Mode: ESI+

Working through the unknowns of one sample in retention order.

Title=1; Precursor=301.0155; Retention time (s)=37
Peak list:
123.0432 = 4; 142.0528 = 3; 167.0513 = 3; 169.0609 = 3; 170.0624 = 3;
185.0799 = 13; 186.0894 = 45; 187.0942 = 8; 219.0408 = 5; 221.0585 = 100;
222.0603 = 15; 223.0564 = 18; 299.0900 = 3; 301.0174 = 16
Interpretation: Mass differences fit SO3 to 221.0585. Formula candidates: C10H10ClN4O3S+ (53% of fragment height). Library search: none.

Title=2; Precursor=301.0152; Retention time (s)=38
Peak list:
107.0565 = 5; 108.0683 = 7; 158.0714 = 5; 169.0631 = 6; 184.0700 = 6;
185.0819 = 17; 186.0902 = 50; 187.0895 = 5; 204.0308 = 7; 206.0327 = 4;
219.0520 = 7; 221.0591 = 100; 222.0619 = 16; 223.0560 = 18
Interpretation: Mass differences fit SO3 to 221.0591. Formula candidates: C10H10ClN4O3S+ (62% of fragment height). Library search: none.

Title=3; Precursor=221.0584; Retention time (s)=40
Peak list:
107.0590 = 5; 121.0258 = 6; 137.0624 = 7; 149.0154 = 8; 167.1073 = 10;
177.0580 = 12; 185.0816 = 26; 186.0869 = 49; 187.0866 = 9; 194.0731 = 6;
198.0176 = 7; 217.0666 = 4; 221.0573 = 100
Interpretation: Ion formula C10H10ClN4+; adduct and structure open. A better scan would help confirm this.

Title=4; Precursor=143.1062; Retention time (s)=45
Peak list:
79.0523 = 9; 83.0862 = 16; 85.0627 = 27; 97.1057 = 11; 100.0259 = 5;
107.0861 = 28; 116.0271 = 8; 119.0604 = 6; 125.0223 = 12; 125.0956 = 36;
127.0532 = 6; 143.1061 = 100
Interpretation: Ion formula C8H15O2+; adduct and structure open. A better scan would help confirm this.

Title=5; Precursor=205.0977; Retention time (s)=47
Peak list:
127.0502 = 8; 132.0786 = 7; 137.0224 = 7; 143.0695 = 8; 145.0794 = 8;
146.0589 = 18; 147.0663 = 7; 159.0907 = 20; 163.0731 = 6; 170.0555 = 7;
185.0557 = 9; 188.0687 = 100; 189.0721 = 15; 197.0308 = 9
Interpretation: Ion formula C11H13N2O2+; adduct and structure open. A better scan would help confirm this.

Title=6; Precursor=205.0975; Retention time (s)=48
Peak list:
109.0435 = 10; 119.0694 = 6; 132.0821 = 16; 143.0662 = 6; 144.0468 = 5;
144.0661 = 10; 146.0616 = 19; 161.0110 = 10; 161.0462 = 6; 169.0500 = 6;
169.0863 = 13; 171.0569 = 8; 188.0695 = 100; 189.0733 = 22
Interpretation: Likely Tryptophan, NC(Cc1c[nH]c2ccccc12)C(=O)O (C11H12N2O2, [M+H]+). Likely class: Indoles and derivatives. A better scan would help confirm this.
Peak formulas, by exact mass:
  188.0695 = C11H10NO2+
Ranked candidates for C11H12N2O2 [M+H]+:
  Tryptophan, NC(Cc1c[nH]c2ccccc12)C(=O)O (0.87)
  something else (0.13)

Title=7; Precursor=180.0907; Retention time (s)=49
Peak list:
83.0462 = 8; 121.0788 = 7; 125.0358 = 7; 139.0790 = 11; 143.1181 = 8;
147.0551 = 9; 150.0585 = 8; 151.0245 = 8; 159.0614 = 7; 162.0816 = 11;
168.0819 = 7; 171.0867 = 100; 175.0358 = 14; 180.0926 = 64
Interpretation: Formula: undetermined. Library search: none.

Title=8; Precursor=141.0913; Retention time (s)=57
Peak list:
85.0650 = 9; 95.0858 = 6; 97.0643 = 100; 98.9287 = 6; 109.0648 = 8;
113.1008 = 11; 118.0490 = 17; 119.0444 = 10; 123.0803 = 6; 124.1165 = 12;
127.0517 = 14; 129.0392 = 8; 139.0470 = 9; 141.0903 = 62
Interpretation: Ion formula C8H13O2+; adduct and structure open. A better scan would help confirm this.
Peak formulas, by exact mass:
  85.0650 = C5H9O+
  95.0858 = C7H11+
  97.0643 = C6H9O+
  109.0648 = C7H9O+
  123.0803 = C8H11O+
  141.0903 = C8H13O2+ precursor

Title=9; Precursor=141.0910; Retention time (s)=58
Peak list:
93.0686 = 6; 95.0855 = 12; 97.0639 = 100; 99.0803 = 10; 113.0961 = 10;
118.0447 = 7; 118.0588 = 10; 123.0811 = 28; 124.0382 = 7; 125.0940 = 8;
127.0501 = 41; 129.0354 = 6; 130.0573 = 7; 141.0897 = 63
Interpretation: Ion formula C8H13O2+; adduct and structure open. A better scan would help confirm this.
Peak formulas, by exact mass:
  95.0855 = C7H11+
  97.0639 = C6H9O+
  99.0803 = C6H11O+
  113.0961 = C7H13O+
  123.0811 = C8H11O+
  141.0897 = C8H13O2+ precursor

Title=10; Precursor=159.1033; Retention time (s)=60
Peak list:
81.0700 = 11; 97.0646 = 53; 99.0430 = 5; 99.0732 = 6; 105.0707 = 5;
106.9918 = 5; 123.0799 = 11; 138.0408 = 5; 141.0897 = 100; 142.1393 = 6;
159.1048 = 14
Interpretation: Low-mass fragments fit 97.0646 C6H9O+, 81.0700 C6H9+. Formula: undetermined. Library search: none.

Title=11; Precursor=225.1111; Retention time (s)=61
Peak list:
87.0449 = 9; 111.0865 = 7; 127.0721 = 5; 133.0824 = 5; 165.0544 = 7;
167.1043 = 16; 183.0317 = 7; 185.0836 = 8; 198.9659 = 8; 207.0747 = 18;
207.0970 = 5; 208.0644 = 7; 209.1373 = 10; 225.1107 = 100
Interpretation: Best ion formula, uncertain: C12H17O4+. A better scan would help confirm this.

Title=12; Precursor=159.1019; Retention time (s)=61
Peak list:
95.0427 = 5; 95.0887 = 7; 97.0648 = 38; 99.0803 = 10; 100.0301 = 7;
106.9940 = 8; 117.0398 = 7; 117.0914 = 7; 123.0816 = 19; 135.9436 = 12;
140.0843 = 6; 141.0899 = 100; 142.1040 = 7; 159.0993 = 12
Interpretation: C8H15O3+; most likely C8H14O3 as [M+H]+. No structure assigned. A better scan would help confirm this.
Peak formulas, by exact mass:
  97.0648 = C6H9O+
  99.0803 = C6H11O+
  117.0914 = C6H13O2+
  141.0899 = C8H13O2+

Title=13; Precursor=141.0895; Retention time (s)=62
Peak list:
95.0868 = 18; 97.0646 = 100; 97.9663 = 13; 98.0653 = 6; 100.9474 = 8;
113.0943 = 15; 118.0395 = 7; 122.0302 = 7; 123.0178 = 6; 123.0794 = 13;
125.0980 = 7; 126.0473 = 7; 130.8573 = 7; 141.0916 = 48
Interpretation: Mass differences fit H2O to 123.0794, CO to 113.0943. Low-mass fragments fit 97.0646 C6H9O+. Formula: undetermined. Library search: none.

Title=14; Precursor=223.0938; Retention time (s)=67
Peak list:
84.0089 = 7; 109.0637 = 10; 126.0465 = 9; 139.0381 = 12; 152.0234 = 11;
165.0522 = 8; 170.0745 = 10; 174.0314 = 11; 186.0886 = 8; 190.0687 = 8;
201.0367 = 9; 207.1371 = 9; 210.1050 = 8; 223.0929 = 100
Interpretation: Best ion formula, uncertain: C10H16NaO4+. A better scan would help confirm this.

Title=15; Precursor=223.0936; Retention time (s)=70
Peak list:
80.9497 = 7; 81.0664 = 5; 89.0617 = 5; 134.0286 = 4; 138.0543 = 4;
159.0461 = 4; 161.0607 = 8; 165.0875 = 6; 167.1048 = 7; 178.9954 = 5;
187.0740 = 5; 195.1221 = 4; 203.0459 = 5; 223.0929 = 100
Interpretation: Best ion formula, uncertain: C10H16NaO4+. A better scan would help confirm this.

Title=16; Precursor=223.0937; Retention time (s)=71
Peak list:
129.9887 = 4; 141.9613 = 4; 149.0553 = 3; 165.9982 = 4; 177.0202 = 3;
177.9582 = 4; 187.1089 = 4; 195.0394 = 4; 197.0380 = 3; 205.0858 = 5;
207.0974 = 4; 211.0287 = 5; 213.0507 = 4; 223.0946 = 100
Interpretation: Best ion formula, uncertain: C10H16NaO4+. A better scan would help confirm this.

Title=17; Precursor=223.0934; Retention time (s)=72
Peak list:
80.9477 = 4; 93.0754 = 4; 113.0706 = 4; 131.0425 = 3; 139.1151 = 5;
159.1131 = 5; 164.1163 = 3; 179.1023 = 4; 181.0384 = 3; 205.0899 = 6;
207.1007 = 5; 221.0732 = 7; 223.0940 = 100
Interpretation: Best ion formula, uncertain: C10H16NaO4+. A better scan would help confirm this.

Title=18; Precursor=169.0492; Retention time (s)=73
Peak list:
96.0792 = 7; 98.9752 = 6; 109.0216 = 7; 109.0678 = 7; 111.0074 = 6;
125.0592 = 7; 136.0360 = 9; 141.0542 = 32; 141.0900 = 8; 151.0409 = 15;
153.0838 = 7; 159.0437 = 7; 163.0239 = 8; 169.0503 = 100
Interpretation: Best ion formula, uncertain: C8H9O4+.

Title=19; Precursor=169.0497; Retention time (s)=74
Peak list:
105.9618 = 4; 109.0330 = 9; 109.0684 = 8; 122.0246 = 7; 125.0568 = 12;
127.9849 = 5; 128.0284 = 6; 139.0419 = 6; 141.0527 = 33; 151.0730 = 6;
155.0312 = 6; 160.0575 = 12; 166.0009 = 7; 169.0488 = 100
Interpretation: Ion formula C8H9O4+; adduct and structure open. A better scan would help confirm this.

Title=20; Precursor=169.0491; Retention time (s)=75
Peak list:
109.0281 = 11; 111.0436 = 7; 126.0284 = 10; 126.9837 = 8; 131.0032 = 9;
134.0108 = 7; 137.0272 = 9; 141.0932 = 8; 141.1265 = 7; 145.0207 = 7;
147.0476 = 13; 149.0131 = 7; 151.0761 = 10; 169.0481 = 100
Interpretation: Ion formula C8H9O4+; adduct and structure open. A better scan would help confirm this.

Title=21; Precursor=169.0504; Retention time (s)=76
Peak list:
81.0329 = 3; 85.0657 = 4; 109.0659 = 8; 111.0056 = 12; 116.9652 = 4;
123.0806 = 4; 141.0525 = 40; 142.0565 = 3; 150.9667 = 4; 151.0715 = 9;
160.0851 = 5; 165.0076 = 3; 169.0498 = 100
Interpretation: Best ion formula, uncertain: C8H9O4+. A better scan would help confirm this.

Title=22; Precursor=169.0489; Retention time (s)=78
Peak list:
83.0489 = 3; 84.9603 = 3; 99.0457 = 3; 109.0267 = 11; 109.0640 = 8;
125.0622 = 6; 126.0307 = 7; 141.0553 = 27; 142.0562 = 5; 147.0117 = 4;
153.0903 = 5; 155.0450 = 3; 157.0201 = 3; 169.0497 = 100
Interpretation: C8H9O4+; most likely C8H8O4 as [M+H]+. No structure assigned. A better scan would help confirm this.
Peak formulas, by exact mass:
  83.0489 = C5H7O+
  126.0307 = C6H6O3+•
  141.0553 = C7H9O3+
  169.0497 = C8H9O4+ precursor
Ranked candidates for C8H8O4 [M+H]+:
  2,6-Dimethoxyquinone, COC1=CC(=O)C=C(OC)C1=O (0.16)
  2,5-Dimethoxy-1,4-benzoquinone, COC1=CC(=O)C(OC)=CC1=O (0.12)
  4,5-dimethoxycyclohexa-3,5-diene-1,2-dione, COC1=CC(=O)C(=O)C=C1OC (0.05)
  3,5-dimethoxycyclohexa-3,5-diene-1,2-dione, COC1=CC(=O)C(=O)C(OC)=C1 (0.03)
  something else (0.64)

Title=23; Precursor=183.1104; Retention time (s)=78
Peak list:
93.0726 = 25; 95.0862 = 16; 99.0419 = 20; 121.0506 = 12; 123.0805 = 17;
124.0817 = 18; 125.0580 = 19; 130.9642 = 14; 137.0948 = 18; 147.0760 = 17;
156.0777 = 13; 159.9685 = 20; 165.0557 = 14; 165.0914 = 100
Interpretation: Formula: undetermined. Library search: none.

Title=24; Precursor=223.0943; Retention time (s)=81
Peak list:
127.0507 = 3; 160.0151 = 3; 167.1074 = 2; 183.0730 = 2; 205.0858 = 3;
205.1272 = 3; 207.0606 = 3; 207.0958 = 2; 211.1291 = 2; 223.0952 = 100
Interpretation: Ion formula C10H16NaO4+; adduct and structure open. A better scan would help confirm this.

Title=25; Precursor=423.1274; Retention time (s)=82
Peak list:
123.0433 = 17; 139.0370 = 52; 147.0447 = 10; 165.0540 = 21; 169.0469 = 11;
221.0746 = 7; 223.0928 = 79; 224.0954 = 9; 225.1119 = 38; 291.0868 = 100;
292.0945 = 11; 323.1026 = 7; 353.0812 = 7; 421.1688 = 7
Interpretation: Likely OCC1OC(Oc2cc(O)c3c(c2)OC(c2ccc(O)c(O)c2)C(O)C3)C(O)C1O or a close isomer (C20H22O10, [M+H]+).
Peak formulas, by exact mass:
  123.0433 = C7H7O2+
  147.0447 = C9H7O2+
  165.0540 = C9H9O3+
  225.1119 = C12H17O4+
  291.0868 = C15H15O6+
  292.0945 = C15H16O6+•
Ranked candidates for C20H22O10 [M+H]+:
  Oc1ccc(C2Oc3cc(OC4OCC(O)C(O)C4O)cc(O)c3CC2O)cc1O (0.30)
  OCC1OC(Oc2cc(O)c3c(c2)OC(c2ccc(O)c(O)c2)C(O)C3)C(O)C1O (0.21)
  something else (0.49)

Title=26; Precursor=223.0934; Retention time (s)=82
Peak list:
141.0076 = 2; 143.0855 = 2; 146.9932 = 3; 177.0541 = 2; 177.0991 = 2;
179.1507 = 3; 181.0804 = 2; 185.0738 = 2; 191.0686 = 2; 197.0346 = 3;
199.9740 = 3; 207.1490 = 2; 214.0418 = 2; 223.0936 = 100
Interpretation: Best ion formula, uncertain: C10H16NaO4+. A better scan would help confirm this.

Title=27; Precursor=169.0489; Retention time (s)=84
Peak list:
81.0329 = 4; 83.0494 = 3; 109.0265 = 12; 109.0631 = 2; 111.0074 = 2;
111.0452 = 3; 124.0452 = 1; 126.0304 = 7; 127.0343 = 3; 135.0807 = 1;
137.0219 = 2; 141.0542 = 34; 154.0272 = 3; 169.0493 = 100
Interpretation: Tentatively 2,6-Dimethoxyquinone, COC1=CC(=O)C=C(OC)C1=O (C8H8O4, [M+H]+). A better scan would help confirm this.
Peak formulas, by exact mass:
  81.0329 = C5H5O+
  83.0494 = C5H7O+
  111.0074 = C5H3O3+
  126.0304 = C6H6O3+•
  141.0542 = C7H9O3+
  169.0493 = C8H9O4+ precursor
Ranked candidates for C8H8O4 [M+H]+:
  2,6-Dimethoxyquinone, COC1=CC(=O)C=C(OC)C1=O (0.68)
  2,5-Dimethoxy-1,4-benzoquinone, COC1=CC(=O)C(OC)=CC1=O (0.07)
  3,5-dimethoxycyclohexa-3,5-diene-1,2-dione, COC1=CC(=O)C(=O)C(OC)=C1 (0.03)
  4,5-dimethoxycyclohexa-3,5-diene-1,2-dione, COC1=CC(=O)C(=O)C=C1OC (0.03)
  something else (0.19)

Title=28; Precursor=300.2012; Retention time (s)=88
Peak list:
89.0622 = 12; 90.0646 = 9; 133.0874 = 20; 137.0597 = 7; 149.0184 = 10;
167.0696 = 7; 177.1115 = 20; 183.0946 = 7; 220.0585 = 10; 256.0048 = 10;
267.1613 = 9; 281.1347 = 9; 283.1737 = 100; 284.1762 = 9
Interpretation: Tentatively Hexaethylene glycol, OCCOCCOCCOCCOCCOCCO (C12H26O7, [M+NH4]+). A better scan would help confirm this.
Peak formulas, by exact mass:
  137.0597 = C8H9O2+
  283.1737 = C12H27O7+
Ranked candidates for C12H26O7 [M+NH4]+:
  Hexaethylene glycol, OCCOCCOCCOCCOCCOCCO (0.54)
  something else (0.46)

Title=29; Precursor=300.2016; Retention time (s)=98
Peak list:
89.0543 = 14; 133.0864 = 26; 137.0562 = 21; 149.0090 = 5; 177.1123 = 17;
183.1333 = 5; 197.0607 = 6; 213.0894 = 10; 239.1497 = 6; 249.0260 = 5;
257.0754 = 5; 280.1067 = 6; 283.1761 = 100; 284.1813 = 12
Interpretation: Best ion formula, uncertain: C12H30NO7+. A better scan would help confirm this.
